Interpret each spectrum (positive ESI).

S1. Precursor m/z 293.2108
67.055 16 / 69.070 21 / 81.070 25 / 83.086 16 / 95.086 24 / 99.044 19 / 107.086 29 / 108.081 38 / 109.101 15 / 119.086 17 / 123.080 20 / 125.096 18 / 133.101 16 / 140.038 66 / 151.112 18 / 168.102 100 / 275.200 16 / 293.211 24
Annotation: Precursor loses H2O to 275.200. Composition C18H29O3+; not identified further. It comes off at 3.8 min.

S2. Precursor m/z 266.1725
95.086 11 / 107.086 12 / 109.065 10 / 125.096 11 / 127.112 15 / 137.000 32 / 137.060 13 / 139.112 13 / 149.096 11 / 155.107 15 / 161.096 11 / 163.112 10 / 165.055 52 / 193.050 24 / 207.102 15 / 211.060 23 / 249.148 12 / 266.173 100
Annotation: By mass alone: 155.107 C9H15O2+, 139.112 C9H15O+, 127.112 C8H15O+, 125.096 C8H13O+, 95.086 C7H11+. No confident formula. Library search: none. It comes off at 3.8 min.

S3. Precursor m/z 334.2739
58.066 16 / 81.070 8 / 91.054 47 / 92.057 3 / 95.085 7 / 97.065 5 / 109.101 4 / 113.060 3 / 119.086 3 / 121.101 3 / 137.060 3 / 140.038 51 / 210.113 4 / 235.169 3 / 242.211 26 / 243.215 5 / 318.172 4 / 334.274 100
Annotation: Best ion formula, uncertain: C21H36NO2+. A better scan would help confirm this. It comes off at 3.8 min.

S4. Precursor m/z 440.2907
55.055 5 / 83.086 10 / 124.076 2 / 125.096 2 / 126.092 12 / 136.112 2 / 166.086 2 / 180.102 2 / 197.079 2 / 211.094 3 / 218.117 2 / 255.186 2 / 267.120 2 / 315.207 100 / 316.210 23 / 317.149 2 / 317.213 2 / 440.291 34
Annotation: By mass alone: 126.092 C7H12NO+, 83.086 C6H11+, 55.055 C4H7+. Ranked ion formulas (unconfirmed): C26H38N3O3+ (73% of fragment height). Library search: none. It comes off at 3.8 min.

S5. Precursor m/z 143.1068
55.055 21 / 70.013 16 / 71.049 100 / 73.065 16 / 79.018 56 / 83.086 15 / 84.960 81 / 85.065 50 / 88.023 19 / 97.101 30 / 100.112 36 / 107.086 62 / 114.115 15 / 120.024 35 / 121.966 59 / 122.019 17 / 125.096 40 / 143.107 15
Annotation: Precursor loses H2O to 125.096, 2 H2O to 107.086, CH2O2 to 97.101, C2H4O2 to 83.086. Best ion formula, uncertain: C8H15O2+. Some main peaks are unassigned, so the spectrum may be mixed. It comes off at 3.8 min.

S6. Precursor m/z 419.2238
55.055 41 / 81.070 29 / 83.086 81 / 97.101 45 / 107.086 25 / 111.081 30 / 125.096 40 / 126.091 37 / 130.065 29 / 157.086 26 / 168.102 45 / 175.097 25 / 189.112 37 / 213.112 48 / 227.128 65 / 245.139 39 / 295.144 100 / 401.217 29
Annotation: By mass alone: 130.065 C9H8N+, 126.091 C7H12NO+, 125.096 C8H13O+, 111.081 C7H11O+, 97.101 C7H13+, 83.086 C6H11+, 81.070 C6H9+, 55.055 C4H7+. Often a marker: 130.065 (indole methylene); isomers are possible. No confident formula. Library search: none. It comes off at 3.9 min.

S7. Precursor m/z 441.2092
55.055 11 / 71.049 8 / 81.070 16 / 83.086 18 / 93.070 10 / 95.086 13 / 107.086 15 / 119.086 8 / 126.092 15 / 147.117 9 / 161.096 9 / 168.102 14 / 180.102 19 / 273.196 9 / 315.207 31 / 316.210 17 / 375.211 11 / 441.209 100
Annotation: By mass alone: 147.117 C11H15+, 126.092 C7H12NO+, 107.086 C8H11+, 95.086 C7H11+, 93.070 C7H9+, 83.086 C6H11+, 81.070 C6H9+, 55.055 C4H7+. No confident formula. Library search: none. It comes off at 3.9 min.

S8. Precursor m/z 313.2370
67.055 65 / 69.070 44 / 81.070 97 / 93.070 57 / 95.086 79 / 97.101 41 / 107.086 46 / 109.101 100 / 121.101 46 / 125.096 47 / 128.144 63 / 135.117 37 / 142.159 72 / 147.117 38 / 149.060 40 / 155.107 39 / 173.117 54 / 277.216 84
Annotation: Precursor loses 2 H2O to 277.216. Likely formula C18H32O4 ([M+H]+, ion C18H33O4+). It comes off at 3.9 min.

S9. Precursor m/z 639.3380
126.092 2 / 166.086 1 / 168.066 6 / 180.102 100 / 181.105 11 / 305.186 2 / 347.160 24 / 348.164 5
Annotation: Likely formula C34H46N4O8 ([M+H]+, ion C34H47N4O8+). Likely class: Tetrapyrroles and derivatives. It comes off at 3.9 min.

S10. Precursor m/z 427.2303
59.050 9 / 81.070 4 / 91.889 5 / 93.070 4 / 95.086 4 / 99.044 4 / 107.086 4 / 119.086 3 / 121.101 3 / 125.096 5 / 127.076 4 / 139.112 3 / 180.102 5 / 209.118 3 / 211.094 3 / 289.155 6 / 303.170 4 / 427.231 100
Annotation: By mass alone: 127.076 C7H11O2+, 125.096 C8H13O+, 107.086 C8H11+, 99.044 C5H7O2+, 95.086 C7H11+, 93.070 C7H9+, 81.070 C6H9+, 59.050 C3H7O+. No confident formula. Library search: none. It comes off at 3.9 min.

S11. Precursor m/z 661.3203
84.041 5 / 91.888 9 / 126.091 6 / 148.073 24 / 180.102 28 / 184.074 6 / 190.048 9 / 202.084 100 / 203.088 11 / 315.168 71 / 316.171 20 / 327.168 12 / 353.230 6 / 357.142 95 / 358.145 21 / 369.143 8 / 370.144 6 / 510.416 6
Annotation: Best ion formula, uncertain: C34H46N4NaO8+. Likely class: Tetrapyrroles and derivatives. It comes off at 3.9 min.

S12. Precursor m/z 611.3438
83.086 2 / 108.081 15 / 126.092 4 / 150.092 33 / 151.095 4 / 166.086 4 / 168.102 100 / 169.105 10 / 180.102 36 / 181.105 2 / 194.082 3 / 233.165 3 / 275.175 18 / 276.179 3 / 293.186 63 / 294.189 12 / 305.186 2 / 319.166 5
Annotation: Best ion formula, uncertain: C33H47N4O7+. Likely class: Tetrapyrroles and derivatives. It comes off at 3.9 min.

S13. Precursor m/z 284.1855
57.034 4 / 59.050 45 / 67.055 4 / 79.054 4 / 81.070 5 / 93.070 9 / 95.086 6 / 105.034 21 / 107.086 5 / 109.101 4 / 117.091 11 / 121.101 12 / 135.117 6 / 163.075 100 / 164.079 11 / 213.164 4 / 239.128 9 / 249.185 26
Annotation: Likely formula C15H22O4 ([M+NH4]+, ion C15H26NO4+). Some main peaks are unassigned, so the spectrum may be mixed. It comes off at 3.9 min.

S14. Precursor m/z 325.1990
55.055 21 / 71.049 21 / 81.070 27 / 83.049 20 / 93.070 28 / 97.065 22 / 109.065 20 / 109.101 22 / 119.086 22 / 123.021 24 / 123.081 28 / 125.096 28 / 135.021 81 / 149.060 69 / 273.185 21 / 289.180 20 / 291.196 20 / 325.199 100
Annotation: Likely formula C16H30O5 ([M+Na]+, ion C16H30NaO5+). Another ion of the same compound would help confirm this. It comes off at 4.0 min.

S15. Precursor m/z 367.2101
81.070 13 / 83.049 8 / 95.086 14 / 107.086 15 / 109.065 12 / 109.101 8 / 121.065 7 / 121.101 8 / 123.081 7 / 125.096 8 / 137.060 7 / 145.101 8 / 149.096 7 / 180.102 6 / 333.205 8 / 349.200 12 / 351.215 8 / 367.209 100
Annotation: Precursor loses H2O to 349.200. Best ion formula, uncertain: C18H32NaO6+. A better scan would help confirm this. It comes off at 4.0 min.

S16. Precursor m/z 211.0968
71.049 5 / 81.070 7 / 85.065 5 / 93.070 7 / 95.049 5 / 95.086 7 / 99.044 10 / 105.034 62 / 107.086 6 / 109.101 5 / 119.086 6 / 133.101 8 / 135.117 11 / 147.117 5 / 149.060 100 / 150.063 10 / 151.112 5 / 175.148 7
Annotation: [M+H]+ of C11H14O4; a weak lead is 2-(2-Hydroxyethoxy)ethyl benzoate, O=C(OCCOCCO)c1ccccc1 or something close to it. Likely class: Benzene and substituted derivatives. It comes off at 4.0 min.
Ranked candidates for C11H14O4 [M+H]+: 2-(2-Hydroxyethoxy)ethyl benzoate, O=C(OCCOCCO)c1ccccc1: 50%; other: 50%

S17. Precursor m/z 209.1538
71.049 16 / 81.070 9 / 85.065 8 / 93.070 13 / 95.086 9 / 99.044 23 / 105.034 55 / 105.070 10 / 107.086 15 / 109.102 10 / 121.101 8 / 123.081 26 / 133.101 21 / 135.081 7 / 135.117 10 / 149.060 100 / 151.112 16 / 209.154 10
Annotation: Best ion formula, uncertain: C13H21O2+. It comes off at 4.0 min.

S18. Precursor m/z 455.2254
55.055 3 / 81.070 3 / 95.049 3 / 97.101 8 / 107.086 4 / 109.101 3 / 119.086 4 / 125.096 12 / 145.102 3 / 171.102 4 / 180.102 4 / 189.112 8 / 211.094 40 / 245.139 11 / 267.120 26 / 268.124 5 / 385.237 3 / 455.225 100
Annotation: Best ion formula, uncertain: C21H36NaO9+. It comes off at 4.0 min.

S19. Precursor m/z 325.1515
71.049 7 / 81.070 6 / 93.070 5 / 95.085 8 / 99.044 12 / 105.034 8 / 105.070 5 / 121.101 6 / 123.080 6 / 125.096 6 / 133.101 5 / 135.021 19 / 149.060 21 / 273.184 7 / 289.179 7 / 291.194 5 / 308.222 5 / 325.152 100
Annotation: Likely formula C17H22N2O3 ([M+Na]+, ion C17H22N2NaO3+). Another ion of the same compound would help confirm this. It comes off at 4.0 min.

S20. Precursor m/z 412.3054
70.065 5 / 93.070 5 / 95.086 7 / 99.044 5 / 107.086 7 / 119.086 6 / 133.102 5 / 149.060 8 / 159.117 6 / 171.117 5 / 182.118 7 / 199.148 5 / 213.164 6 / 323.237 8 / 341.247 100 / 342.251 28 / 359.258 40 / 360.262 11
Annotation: Tentatively Norcholic acid, CC(CC(=O)O)C1CCC2C3C(O)CC4CC(O)CCC4(C)C3CC(O)C12C (C23H38O5, [M+NH4]+). Likely class: Steroids and steroid derivatives. It comes off at 4.0 min.
Ranked candidates for C23H38O5 [M+NH4]+: Norcholic acid, CC(CC(=O)O)C1CCC2C3C(O)CC4CC(O)CCC4(C)C3CC(O)C12C: 52%; CC(CCC(=O)O)C1CCC2C1C(O)CC1C2C(O)CC2CC(O)CCC21C: 8%; CC(CCC(=O)O)C1CCC2C3C(O)CC4CC(O)CCC4C3CC(O)C12C: 5%; Noravicholic acid, CC(CC(=O)O)C1C(O)CC2C3C(O)CC4CC(O)CCC4(C)C3CCC21C: 4%; CC(CCC(=O)O)C1C(O)CC2C1CCC1C2C(O)CC2CC(O)CCC21C: 4%; other: 27%

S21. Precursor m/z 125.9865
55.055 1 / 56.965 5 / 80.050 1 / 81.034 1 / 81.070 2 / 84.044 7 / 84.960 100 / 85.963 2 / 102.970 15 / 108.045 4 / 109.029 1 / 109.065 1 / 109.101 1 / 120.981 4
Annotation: Likely calcium adduct ion: CaC3H4NO2+. It comes off at 4.0 min.

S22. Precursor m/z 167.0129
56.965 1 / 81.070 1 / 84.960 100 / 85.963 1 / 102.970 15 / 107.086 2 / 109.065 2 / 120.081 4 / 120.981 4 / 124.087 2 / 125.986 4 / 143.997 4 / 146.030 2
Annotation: Reads as inorganic or metal-containing ion. It comes off at 4.0 min.

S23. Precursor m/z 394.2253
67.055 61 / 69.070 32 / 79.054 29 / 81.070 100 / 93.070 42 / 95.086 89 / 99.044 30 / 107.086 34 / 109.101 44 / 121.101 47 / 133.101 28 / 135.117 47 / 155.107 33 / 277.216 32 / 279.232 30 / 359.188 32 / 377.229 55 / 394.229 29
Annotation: Precursor loses H2O + NH3 to 359.188. Fragments: 95.086 C7H11+, 81.070 C6H9+, 67.055 C5H7+. Likely formula C18H32O6S ([M+NH4]+, ion C18H36NO6S+). It comes off at 4.0 min.

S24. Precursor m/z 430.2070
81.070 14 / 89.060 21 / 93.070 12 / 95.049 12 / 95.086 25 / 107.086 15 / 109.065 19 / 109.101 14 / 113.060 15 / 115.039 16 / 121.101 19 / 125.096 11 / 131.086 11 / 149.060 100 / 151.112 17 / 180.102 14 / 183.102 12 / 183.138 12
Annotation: Likely formula C20H28O9 ([M+NH4]+, ion C20H32NO9+). Likely class: Benzene and substituted derivatives. It comes off at 4.0 min.
Ranked candidates for C20H28O9 [M+NH4]+: O=C(CCCC(=O)OCCOCCOC(=O)c1ccccc1)OCCOCCO (in silico): 13%; other: 87%

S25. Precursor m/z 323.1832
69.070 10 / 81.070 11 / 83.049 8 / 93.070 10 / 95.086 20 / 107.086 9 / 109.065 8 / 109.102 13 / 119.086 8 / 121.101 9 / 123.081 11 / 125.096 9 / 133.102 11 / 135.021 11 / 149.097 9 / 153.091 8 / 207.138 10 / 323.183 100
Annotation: Likely formula C16H28O5 ([M+Na]+, ion C16H28NaO5+). Another ion of the same compound would help confirm this. It comes off at 4.1 min.

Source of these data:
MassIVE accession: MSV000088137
